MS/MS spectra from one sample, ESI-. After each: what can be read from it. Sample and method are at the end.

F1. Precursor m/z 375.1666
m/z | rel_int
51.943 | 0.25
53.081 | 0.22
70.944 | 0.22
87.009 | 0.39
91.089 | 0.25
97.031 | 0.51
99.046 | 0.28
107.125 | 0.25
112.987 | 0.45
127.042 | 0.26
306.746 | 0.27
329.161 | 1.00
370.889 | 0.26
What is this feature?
Ion formula probably C17H27O9-. tR 1374 s. Energy setting: 30.

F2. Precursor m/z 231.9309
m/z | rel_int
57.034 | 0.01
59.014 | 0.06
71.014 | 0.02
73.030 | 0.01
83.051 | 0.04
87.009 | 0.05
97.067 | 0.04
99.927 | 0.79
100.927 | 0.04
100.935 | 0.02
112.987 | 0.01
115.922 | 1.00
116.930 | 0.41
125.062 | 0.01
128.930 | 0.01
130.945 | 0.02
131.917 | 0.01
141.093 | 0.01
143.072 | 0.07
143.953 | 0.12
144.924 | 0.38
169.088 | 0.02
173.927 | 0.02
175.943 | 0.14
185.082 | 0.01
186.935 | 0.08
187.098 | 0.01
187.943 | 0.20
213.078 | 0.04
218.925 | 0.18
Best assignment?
Reads as inorganic or metal-containing ion. tR 1493 s. Energy setting: 30.

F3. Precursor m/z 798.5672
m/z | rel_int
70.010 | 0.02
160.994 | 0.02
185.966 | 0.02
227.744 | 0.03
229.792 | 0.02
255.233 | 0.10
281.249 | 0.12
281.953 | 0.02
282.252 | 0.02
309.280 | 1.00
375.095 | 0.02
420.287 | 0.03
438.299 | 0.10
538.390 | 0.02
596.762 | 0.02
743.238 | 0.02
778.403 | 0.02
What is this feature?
A weak lead: PE O-36:1, C41H82NO7P, [M-H+HCOONa]-. This ion alone may not settle the call. tR 1394 s. Energy setting: 30.
Fragment ions: 309.280 = C20H37O2-; 281.249 = C18H33O2-; 255.233 = C16H31O2-

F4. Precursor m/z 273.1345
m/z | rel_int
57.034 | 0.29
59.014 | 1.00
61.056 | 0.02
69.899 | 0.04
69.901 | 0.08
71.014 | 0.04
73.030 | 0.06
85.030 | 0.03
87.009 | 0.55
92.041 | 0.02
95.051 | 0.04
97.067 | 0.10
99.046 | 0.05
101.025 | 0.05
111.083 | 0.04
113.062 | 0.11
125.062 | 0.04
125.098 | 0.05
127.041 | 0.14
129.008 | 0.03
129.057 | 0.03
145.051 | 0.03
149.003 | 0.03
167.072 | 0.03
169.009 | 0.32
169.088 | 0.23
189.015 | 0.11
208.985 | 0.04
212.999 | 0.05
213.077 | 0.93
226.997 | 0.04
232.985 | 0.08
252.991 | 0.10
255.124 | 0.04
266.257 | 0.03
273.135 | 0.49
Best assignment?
Ion formula probably C13H21O6-. The call may need more than this one scan. The spectrum may be mixed. tR 1368 s. Energy setting: 30.
Fragment ions: 273.135 = C13H21O6- (precursor); 255.124 = C13H19O5-; 213.077 = C10H13O5-; 169.088 = C9H13O3-; 125.098 = C8H13O-; 125.062 = C7H9O2-; 113.062 = C6H9O2-; 101.025 = C4H5O3-; 87.009 = C3H3O3-; 73.030 = C3H5O2-; 71.014 = C3H3O2-; 59.014 = C2H3O2-; 57.034 = C3H5O-

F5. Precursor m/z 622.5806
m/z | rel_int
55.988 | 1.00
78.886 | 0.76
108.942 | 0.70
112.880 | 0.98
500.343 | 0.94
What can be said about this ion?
Reads as inorganic or metal-containing ion. tR 1371 s. Energy setting: 30.

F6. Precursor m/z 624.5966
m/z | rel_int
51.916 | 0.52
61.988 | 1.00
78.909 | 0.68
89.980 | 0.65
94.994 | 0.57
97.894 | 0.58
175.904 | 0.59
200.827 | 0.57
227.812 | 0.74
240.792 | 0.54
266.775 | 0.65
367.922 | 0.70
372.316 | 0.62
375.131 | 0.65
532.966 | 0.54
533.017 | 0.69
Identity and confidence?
Reads as inorganic or metal-containing ion. tR 1486 s. Energy setting: 30.

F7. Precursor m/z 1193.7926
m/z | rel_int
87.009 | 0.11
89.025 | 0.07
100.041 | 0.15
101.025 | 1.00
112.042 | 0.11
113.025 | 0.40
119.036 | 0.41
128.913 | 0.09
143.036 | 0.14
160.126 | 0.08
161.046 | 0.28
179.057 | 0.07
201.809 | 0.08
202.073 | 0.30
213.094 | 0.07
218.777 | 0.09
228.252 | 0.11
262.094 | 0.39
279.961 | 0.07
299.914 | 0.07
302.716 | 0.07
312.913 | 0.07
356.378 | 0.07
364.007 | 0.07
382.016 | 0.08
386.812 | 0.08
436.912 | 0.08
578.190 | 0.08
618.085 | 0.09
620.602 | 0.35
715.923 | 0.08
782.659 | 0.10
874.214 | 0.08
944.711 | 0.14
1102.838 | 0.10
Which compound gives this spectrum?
Fragments with one fitting formula: 89.025 C3H5O3-, 87.009 C3H3O3-. tR 1411 s. Energy setting: 30.

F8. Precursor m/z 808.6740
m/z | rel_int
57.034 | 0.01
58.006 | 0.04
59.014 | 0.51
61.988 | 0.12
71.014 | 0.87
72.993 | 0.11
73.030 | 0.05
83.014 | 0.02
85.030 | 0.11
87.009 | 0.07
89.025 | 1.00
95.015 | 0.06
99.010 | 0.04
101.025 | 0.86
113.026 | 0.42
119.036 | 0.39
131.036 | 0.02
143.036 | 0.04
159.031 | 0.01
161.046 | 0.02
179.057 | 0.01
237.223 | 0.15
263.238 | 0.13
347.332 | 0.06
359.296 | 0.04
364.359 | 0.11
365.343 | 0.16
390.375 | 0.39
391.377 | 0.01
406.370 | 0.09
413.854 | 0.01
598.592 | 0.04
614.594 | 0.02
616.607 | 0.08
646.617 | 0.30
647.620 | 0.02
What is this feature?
Fragments with one fitting formula: 89.025 C3H5O3-, 87.009 C3H3O3-, 85.030 C4H5O2-, 72.993 C2HO3-, 71.014 C3H3O2-, 59.014 C2H3O2-. Often a marker: 89.025 (lactate); isomers are possible. tR 1433 s. Energy setting: 30.

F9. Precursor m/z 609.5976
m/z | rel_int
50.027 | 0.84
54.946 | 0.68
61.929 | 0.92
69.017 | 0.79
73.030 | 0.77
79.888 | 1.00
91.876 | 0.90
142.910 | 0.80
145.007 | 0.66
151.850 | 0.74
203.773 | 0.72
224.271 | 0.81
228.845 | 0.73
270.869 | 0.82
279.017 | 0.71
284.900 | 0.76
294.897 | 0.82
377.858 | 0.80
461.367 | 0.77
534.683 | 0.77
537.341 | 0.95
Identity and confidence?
Reads as inorganic or metal-containing ion. tR 1563 s. Energy setting: 30.

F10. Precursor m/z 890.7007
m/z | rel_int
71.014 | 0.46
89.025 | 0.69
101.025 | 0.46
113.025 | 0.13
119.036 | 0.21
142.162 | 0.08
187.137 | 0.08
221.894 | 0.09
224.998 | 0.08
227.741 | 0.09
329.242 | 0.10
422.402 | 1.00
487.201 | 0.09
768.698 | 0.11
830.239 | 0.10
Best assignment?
Fragments with one fitting formula: 89.025 C3H5O3-, 71.014 C3H3O2-. Often a marker: 89.025 (lactate); isomers are possible. tR 1418 s. Energy setting: 30.

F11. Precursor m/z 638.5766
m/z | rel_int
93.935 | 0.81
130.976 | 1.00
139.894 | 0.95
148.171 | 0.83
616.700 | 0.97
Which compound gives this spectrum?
Reads as inorganic or metal-containing ion. tR 1407 s. Energy setting: 30.

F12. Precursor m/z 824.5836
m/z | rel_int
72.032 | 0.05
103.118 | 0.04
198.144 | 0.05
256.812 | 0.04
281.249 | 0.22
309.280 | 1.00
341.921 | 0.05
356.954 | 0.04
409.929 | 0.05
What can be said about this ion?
Ion formula probably C46H83NO9P-. Likely class: Glycerophospholipids. This ion alone may not settle the call. tR 1384 s. Energy setting: 30.
Fragment ions: 309.280 = C20H37O2-; 281.249 = C18H33O2-

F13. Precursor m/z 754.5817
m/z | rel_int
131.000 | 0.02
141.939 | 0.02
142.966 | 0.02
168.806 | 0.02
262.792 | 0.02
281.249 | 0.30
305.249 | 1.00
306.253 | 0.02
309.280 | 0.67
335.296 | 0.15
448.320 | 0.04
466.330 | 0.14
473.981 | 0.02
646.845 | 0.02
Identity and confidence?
Candidate ion formulas, none certain: C43H80NO9- (score 0.26, explains 76%). tR 1377 s. Energy setting: 30.

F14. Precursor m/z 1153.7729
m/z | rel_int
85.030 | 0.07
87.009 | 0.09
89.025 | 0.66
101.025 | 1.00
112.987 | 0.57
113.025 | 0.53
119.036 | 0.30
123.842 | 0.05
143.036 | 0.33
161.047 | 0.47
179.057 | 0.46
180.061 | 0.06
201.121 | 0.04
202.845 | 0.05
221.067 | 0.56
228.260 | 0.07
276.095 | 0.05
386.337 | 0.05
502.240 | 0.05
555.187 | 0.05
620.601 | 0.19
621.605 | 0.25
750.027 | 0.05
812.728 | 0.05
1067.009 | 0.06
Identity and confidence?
[M+HCOO]- of C58H109NO18; a weak lead is CCCCCCCCCCCCCC=CC(O)C(COC1OC(COC2OC(CO)C(OC3OC(CO)C(O)C(O)C3O)C(O)C2O)C(O)C(O)C1O)NC(=O)CCCCCCCCCCCCCCCCCCCCC or something close to it. Likely class: Sphingolipids. What was isolated is the M+1 isotope of that ion. tR 1411 s. Energy setting: 30.

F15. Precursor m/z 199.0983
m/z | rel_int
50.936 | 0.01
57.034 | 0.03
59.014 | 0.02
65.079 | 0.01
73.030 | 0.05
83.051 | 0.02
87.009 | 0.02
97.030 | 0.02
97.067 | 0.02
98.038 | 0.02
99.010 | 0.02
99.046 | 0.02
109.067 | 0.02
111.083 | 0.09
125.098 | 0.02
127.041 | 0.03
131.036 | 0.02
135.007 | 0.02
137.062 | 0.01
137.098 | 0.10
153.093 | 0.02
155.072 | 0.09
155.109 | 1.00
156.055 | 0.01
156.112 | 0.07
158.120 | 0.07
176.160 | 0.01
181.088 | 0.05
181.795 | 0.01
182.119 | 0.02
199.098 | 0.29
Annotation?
Ion formula probably C10H15O4-. The call may need more than this one scan. tR 1525 s. Energy setting: 30.
Possible structures for C10H16O4 [M-H]- (probability): 2-hydroxy-6-oxo-3-prop-1-en-2-ylheptanoic acid, C=C(C)C(CCC(C)=O)C(O)C(=O)O (0.13); not listed (0.87)
Fragment ions: 199.098 = C10H15O4- (precursor); 181.088 = C10H13O3-; 155.109 = C9H15O2-; 155.072 = C8H11O3-; 137.098 = C9H13O-; 111.083 = C7H11O-; 73.030 = C3H5O2-

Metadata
Species: Homo sapiens
Acquired on: Thermo Q Exactive Orbitrap
Preparation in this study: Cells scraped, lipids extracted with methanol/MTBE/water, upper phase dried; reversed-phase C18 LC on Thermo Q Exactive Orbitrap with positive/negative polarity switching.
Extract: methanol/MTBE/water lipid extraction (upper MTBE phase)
Material: pancreatic cancer cells
Strain: MiaPaCa-2
Run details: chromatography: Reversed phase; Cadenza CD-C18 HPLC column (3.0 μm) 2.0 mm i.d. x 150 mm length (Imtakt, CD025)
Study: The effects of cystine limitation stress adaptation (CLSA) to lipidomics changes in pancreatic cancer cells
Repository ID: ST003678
